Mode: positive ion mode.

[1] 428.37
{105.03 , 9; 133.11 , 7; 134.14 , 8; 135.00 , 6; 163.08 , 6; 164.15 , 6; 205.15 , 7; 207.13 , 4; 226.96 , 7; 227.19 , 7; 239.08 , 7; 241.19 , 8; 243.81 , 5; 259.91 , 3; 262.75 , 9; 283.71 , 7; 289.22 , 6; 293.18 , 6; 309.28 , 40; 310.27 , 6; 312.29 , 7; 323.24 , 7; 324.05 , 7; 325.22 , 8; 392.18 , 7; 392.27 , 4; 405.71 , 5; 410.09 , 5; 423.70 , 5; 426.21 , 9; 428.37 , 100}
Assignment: Best ion formula, uncertain: C25H50NO4+. A better scan would help confirm this. RT = 6.6 min

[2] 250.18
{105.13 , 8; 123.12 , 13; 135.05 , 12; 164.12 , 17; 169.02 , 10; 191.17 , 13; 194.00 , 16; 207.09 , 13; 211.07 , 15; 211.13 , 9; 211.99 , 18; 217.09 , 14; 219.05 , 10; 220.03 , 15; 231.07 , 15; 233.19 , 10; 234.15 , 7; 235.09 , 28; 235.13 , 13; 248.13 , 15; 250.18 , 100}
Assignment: Best ion formula, uncertain: C13H25NNaO2+. Another ion of the same compound would help confirm this. RT = 4.8 min

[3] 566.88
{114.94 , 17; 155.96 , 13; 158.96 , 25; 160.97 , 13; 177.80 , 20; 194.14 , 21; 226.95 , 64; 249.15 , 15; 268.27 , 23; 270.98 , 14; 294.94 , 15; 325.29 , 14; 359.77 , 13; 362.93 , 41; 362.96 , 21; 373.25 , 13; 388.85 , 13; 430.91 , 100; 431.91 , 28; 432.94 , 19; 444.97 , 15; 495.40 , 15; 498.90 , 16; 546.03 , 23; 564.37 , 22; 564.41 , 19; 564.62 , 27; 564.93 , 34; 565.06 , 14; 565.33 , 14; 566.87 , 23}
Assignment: Reads as inorganic or metal-containing ion. RT = 9.3 min

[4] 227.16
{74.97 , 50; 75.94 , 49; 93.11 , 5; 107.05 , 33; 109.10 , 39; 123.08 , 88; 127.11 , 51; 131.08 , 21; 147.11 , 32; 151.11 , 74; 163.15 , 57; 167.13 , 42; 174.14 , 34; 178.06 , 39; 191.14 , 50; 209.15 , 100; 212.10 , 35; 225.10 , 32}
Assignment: Best ion formula, uncertain: C13H23O3+. A better scan would help confirm this. RT = 3.5 min

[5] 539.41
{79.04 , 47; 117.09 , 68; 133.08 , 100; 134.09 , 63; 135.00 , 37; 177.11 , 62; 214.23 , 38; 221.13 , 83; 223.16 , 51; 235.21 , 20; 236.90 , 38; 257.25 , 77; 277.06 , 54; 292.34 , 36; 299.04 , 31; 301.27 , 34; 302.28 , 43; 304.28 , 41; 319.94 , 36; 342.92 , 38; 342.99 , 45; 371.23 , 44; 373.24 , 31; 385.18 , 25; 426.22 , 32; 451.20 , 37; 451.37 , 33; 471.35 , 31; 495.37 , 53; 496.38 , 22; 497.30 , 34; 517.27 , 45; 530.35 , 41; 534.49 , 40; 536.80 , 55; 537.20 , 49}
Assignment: Best ion formula, uncertain: C28H59O9+. A better scan would help confirm this. RT = 7.0 min

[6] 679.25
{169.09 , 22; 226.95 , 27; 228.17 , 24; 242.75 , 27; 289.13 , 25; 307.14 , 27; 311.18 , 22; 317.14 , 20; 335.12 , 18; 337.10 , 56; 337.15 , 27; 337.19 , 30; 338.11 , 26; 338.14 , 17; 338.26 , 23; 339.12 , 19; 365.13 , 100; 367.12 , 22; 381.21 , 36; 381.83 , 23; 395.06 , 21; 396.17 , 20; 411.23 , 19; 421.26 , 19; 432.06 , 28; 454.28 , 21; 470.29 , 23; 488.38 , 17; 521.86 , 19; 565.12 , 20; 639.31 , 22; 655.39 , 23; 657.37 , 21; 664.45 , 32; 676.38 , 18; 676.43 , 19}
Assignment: Best ion formula, uncertain: C35H35N8O5S+. RT = 6.4 min

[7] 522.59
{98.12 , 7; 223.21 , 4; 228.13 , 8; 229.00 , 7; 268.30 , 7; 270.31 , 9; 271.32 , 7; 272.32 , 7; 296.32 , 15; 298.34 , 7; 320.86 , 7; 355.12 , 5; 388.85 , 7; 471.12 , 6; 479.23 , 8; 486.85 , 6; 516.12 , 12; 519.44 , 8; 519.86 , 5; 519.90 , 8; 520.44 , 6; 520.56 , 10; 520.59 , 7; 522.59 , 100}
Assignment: Best ion formula, uncertain: C36H76N+. A better scan would help confirm this. RT = 9.5 min

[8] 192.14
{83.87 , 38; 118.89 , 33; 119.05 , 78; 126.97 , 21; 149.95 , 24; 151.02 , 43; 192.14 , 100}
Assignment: Best ion formula, uncertain: C12H18NO+. RT = 4.7 min

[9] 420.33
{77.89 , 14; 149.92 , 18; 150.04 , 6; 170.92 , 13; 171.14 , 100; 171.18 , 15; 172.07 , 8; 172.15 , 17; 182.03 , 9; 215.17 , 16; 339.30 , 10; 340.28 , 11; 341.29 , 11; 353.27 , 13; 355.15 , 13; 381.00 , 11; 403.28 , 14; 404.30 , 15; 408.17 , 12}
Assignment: Tentatively Triethylene glycol bis(2-ethylhexanoate), CCCCC(CC)C(=O)OCCOCCOCCOC(=O)C(CC)CCCC (C22H42O6, [M+NH4]+). A better scan would help confirm this. RT = 7.8 min.
Structure candidates for C22H42O6 [M+NH4]+, most likely first: Triethylene glycol bis(2-ethylhexanoate), CCCCC(CC)C(=O)OCCOCCOCCOC(=O)C(CC)CCCC 0.66; other 0.34

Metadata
Sample origin: Homo sapiens
Instrument: maXis
Preparation in this study: Moist swabs (50% ethanol), extracted in ethanol-water (1:1); reverse-phase C18 LC, ESI positive, Bruker maXis Impact MS/MS.
Sample metadata: material: skin swab; extract: ethanol-water (1:1); clinical group: healthy; method: electrospray ionization (positive), C18 reverse phase, maXis Impact
Data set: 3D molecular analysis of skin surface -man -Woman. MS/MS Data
